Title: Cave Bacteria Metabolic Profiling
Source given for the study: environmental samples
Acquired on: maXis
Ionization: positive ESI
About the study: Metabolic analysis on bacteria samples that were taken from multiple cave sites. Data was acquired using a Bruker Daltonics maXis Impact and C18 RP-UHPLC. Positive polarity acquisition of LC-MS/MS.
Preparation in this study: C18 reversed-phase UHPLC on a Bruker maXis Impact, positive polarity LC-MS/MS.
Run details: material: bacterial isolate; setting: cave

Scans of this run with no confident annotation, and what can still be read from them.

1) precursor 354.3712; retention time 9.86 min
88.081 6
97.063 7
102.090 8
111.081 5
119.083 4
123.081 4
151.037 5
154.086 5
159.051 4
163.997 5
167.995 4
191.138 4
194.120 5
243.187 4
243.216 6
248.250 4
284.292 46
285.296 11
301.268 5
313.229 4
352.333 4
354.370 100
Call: C23H48NO+; most likely C23H47NO as [M+H]+. No structure assigned. (p = 0.75).
Annotated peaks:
  354.370 precursor
  284.292 C18H38NO+
  111.081 C7H11O+
  102.090 C5H12NO+
  97.063 C6H9O+

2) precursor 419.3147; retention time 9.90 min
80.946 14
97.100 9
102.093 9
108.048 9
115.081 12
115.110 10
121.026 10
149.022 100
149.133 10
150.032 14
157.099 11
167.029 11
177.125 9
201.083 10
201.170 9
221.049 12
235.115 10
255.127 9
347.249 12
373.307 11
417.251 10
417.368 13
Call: Tentative composition C26H43O4+. Class: Benzene and substituted derivatives. (p = 0.82).
Annotated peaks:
  373.307 C25H41O2+
  149.133 C11H17+
  149.022 C8H5O3+
  115.110 C7H15O+
  97.100 C7H13+

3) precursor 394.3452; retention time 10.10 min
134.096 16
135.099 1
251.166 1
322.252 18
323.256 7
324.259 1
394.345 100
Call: Likely DODPA, CC(C)(C)CC(C)(C)c1ccc(Nc2ccc(C(C)(C)CC(C)(C)C)cc2)cc1 (C28H43N, [M+H]+). Class: Benzene and substituted derivatives. (p = 0.70).
Possible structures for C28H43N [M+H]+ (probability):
  0.70 DODPA, CC(C)(C)CC(C)(C)c1ccc(Nc2ccc(C(C)(C)CC(C)(C)C)cc2)cc1
  0.12 CCCCCC(C)(C)c1ccc(Nc2ccc(C(C)(C)CCCCC)cc2)cc1
  0.04 CCC(C)(C)C(C)(C)c1ccc(Nc2ccc(C(C)(C)C(C)(C)CC)cc2)cc1
  0.14 something else
Annotated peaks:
  394.345 precursor
  322.252 C23H32N+
  134.096 C9H12N+

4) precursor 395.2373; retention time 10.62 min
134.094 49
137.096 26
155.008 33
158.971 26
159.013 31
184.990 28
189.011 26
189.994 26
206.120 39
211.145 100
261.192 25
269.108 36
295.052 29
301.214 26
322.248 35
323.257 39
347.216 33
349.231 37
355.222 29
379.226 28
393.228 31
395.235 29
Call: Mass differences fit CH2O2 to 349.231. Ranked ion formulas (unconfirmed): C17H35N2O8+ (score 0.11, explains 73%).

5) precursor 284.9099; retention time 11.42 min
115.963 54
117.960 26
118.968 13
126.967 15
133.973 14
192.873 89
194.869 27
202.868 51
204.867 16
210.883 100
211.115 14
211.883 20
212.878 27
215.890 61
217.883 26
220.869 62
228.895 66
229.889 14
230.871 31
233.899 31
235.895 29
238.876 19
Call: Likely inorganic or metal-containing ion. (p = 0.80)

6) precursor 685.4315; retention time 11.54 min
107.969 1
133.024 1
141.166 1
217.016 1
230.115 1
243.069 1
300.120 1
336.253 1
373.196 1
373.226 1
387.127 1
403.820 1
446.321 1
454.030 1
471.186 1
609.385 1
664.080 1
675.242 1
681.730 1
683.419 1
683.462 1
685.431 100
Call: Tentative composition C42H63NaO4P+. This ion alone may not settle the call.

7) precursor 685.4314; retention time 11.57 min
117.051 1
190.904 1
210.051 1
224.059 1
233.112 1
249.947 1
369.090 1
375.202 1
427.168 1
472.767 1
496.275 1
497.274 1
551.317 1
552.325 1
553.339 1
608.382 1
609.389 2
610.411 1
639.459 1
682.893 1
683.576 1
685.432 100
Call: Tentative composition C42H63NaO4P+. This ion alone may not settle the call.

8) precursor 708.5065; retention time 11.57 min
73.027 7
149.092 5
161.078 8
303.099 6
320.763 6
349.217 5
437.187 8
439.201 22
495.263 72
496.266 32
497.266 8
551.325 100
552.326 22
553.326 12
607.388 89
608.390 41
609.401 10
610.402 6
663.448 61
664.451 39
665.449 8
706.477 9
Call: Mass differences fit C2H7N to 663.448. Fragments with one fitting formula: 73.027 C3H5O2+. Ranked ion formulas (unconfirmed): C40H70NO9+ (score 0.16, explains 88%).

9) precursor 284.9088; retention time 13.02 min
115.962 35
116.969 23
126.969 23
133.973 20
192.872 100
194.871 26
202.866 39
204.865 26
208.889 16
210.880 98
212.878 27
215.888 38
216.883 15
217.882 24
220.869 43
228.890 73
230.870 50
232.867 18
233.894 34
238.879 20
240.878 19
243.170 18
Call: Likely inorganic or metal-containing ion. This scan alone may not settle the call. (p = 0.71)
